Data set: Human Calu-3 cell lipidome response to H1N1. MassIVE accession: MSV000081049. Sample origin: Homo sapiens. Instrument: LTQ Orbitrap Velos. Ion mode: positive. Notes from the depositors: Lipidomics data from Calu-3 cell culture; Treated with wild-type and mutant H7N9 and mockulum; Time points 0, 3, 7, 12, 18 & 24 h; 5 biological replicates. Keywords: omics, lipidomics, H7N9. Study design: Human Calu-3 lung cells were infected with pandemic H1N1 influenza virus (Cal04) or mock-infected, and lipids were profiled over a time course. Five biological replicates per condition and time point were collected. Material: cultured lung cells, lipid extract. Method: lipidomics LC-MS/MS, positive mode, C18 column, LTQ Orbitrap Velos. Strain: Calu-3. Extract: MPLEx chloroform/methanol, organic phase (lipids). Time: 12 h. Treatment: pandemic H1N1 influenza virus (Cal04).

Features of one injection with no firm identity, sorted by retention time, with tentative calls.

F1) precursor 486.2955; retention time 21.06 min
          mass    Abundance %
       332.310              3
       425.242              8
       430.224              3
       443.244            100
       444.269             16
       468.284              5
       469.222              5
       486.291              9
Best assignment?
Ion formula probably C23H46NNaO6P+. This scan alone may not settle the call.

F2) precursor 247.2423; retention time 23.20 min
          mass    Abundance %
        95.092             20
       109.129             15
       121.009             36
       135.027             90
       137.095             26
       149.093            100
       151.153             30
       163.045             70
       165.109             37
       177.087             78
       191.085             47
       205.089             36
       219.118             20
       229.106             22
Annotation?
The ion is C18H31+. This scan alone may not settle the call. Some main peaks are unassigned, so the spectrum may be mixed.

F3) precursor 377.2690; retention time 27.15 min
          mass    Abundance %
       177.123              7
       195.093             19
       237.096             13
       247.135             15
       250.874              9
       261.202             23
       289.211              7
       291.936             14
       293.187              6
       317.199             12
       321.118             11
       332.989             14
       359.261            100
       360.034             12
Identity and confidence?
Ion formula probably C23H37O4+.

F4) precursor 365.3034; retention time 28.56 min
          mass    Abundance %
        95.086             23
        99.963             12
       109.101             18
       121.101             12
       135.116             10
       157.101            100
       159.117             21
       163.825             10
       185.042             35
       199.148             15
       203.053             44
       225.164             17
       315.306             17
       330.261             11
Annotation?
By mass alone: 159.117 C12H15+, 157.101 C12H13+, 95.086 C7H11+.

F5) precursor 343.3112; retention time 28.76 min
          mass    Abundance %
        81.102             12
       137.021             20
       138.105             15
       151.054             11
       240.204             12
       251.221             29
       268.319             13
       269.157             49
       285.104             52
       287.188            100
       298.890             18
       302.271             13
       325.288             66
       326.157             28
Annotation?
Unassigned.

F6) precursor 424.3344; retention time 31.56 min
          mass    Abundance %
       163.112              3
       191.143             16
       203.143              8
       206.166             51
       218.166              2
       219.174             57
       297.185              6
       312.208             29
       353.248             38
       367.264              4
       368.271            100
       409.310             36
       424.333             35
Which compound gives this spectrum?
Mass differences fit C4H8 to 368.271. Ranked ion formulas (unconfirmed): C27H42N3O+, score 0.15; C25H47NO2P+, score 0.13.

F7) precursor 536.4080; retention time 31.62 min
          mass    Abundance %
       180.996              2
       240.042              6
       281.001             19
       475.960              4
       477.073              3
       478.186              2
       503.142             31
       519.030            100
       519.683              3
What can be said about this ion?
The ion is C28H59NO6P+. This scan alone may not settle the call. Some main peaks are unassigned, so the spectrum may be mixed.

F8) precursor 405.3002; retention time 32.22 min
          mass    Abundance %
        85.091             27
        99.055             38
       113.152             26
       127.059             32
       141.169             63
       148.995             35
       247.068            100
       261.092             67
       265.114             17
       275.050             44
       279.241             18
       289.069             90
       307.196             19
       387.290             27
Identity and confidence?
Mass differences fit H2O to 387.290. By mass alone: 99.055 C4H7N2O+.
